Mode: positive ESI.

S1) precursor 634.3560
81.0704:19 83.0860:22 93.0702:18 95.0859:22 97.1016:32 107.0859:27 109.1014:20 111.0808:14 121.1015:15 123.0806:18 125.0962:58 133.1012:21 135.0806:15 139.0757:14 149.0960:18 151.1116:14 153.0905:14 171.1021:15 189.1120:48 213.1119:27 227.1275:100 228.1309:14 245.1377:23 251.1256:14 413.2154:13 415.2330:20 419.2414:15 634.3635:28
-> Formula candidates: C27H57NO13P+ (100% of fragment height). Small ions: 171.1021 C9H15O3+, 151.1116 C10H15O+, 149.0960 C10H13O+, 139.0757 C8H11O2+, 133.1012 C10H13+, 111.0808 C7H11O+, 109.1014 C8H13+, 107.0859 C8H11+, 97.1016 C7H13+, 95.0859 C7H11+, 93.0702 C7H9+, 83.0860 C6H11+, 81.0704 C6H9+. Elutes at 275 s.

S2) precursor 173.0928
81.0704:4[C6H9+ (CH4N2O3 lost)] 83.0497:4 84.0813:12[C5H10N+ (C2H3NO3 lost)] 85.0653:3 95.0496:8[C6H7O+ (CH6N2O2 lost)] 97.0652:6[C6H9O+ (CH4N2O2 lost)] 99.0444:6[C5H7O2+ (C2H6N2O lost)] 99.0808:4[C6H11O+ (CH2N2O2 lost)] 100.1124:19 109.0651:3 111.0807:8 112.0760:100[C6H10NO+ (CH3NO2 lost)] 113.0599:6[C6H9O2+ (CH4N2O lost)] 113.0792:9 115.0755:5[C6H11O2+ (CH2N2O lost)] 121.9663:4 127.0756:5 128.1071:28 128.1434:10 130.0863:11[C6H12NO2+ (HNCO lost)] 132.9584:3 138.0548:3 139.0752:5 147.0327:4 149.9403:4 155.0702:3
-> Likely formula C7H12N2O3 ([M+H]+, ion C7H13N2O3+). Elutes at 31 s.

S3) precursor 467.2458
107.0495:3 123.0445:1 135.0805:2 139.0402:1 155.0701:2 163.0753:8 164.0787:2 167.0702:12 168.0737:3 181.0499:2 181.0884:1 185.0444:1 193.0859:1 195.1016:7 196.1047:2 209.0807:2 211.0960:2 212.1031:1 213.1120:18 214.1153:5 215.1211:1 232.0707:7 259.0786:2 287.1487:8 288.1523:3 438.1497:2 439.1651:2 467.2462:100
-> Small ions: 123.0445 C7H7O2+, 107.0495 C7H7O+. Elutes at 124 s.

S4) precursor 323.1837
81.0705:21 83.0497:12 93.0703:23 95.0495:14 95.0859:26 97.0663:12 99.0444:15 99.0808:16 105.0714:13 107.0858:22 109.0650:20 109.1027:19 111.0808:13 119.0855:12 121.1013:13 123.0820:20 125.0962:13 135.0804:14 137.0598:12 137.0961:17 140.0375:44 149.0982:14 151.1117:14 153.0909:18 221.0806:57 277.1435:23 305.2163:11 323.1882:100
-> Small ions: 151.1117 C10H15O+, 137.0961 C9H13O+, 119.0855 C9H11+, 111.0808 C7H11O+, 109.0650 C7H9O+, 107.0858 C8H11+, 99.0808 C6H11O+, 99.0444 C5H7O2+, 95.0859 C7H11+, 95.0495 C6H7O+, 93.0703 C7H9+, 83.0497 C5H7O+, 81.0705 C6H9+. Elutes at 276 s.

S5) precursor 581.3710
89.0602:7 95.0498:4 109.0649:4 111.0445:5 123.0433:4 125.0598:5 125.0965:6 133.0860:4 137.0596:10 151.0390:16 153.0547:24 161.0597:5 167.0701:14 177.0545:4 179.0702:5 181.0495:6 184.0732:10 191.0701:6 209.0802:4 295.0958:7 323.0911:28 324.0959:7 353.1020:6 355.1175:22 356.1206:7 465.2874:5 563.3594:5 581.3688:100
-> Neutral losses: H2O to 563.3594. Small ions: 153.0547 C8H9O3+, 133.0860 C6H13O3+, 125.0598 C7H9O2+, 111.0445 C6H7O2+, 109.0649 C7H9O+, 95.0498 C6H7O+, 89.0602 C4H9O2+. Often a marker: 133.0860 (polyethylene glycol unit), 89.0602 (polyethylene glycol unit); isomers are possible. Elutes at 225 s.

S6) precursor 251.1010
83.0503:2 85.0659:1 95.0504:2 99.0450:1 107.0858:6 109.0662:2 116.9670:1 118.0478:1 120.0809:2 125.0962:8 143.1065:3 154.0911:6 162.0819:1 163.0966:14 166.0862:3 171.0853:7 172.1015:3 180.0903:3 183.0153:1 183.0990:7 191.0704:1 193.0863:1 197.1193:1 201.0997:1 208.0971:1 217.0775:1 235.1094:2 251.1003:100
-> Small ions: 120.0809 C8H10N+, 107.0858 C8H11+. Often a marker: 120.0809 (phenylalanine immonium); isomers are possible. Elutes at 56 s.

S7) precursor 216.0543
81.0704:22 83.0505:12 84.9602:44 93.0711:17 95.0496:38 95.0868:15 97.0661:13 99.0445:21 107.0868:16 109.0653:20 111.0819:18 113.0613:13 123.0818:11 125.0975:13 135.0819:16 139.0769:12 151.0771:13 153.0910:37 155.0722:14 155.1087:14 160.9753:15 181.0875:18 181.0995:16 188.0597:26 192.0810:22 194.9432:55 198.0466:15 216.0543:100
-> Neutral losses: CO to 188.0597. Small ions: 109.0653 C7H9O+, 99.0445 C5H7O2+, 95.0496 C6H7O+, 81.0704 C6H9+. Elutes at 65 s.

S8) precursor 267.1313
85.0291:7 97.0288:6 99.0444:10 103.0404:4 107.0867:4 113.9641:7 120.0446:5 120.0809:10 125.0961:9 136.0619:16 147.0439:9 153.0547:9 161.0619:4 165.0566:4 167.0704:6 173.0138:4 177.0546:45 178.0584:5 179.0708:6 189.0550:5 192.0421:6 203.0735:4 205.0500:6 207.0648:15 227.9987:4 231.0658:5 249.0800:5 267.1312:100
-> Small ions: 136.0619 C5H6N5+, 99.0444 C5H7O2+, 97.0288 C5H5O2+, 85.0291 C4H5O2+. Often a marker: 136.0619 (protonated adenine); isomers are possible. Elutes at 33 s.

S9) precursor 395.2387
81.0704:19[C6H9+] 83.0860:9[C6H11+] 85.0653:8[C5H9O+] 85.1016:7[C6H13+] 89.0602:13[C4H9O2+] 93.0703:13[C7H9+] 95.0495:7[C6H7O+] 95.0859:23[C7H11+] 97.0652:19[C6H9O+] 97.1016:9[C7H13+] 99.0445:8[C5H7O2+] 99.0808:9[C6H11O+] 107.0858:16[C8H11+] 109.0650:8[C7H9O+] 109.1014:13[C8H13+] 111.0819:7 115.0756:7[C6H11O2+] 121.1013:11 123.0806:9 125.0962:17 133.0859:10[C6H13O3+] 133.1011:9[C10H13+] 135.0804:6 135.1185:9 147.1169:6[C11H15+] 163.1115:6[C11H15O+] 379.3140:8 395.2391:100[C20H36NaO6+ (precursor)]
-> Likely formula C20H36O6 ([M+Na]+, ion C20H36NaO6+). Another ion of the same compound would help confirm this. Elutes at 310 s.

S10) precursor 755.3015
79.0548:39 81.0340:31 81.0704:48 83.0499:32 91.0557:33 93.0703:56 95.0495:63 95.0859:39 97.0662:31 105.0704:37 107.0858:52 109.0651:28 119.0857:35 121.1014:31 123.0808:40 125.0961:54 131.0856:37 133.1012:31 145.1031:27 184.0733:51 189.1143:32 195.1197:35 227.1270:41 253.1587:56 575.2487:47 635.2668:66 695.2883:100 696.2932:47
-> Small ions: 133.1012 C10H13+, 131.0856 C10H11+, 119.0857 C9H11+, 109.0651 C7H9O+, 107.0858 C8H11+, 105.0704 C8H9+, 95.0859 C7H11+, 95.0495 C6H7O+, 93.0703 C7H9+, 83.0499 C5H7O+, 81.0704 C6H9+, 81.0340 C5H5O+, 79.0548 C6H7+. Elutes at 279 s.

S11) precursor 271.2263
81.0704:65[C6H9+] 83.0860:57[C6H11+] 90.0554:100 93.0703:21[C7H9+] 95.0859:91[C7H11+] 97.1016:54[C7H13+] 105.0702:17[C8H9+] 107.0858:23[C8H11+] 109.1015:69[C8H13+] 111.1170:26[C8H15+] 119.0857:27[C9H11+] 121.1014:31 123.1169:27[C9H15+] 133.1012:33[C10H13+] 135.1168:35[C10H15+] 137.0960:14[C9H13O+] 137.1325:16[C10H17+] 147.1167:29[C11H15+] 151.1117:14 151.1481:15[C11H19+] 161.1323:26 165.1273:12 175.1480:13[C13H19+ (C3H12O3 lost)] 193.1950:14[C14H25+ (C2H6O3 lost)] 217.1949:78[C16H25+ (3 H2O lost)] 218.1983:17 235.2054:46[C16H27O+ (2 H2O lost)] 271.2271:24[C16H31O3+ (precursor)]
-> Likely formula C16H30O3 ([M+H]+, ion C16H31O3+). Elutes at 314 s.

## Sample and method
Source given for the study: drinking fountain
Mass spectrometer: Q Exactive
Preparation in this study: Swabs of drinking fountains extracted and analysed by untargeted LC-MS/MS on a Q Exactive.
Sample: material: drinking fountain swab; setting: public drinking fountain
Data set: Wide MS Course Human Habitat Group 5
Keywords: Metabolomics, Meta-metabolimcs
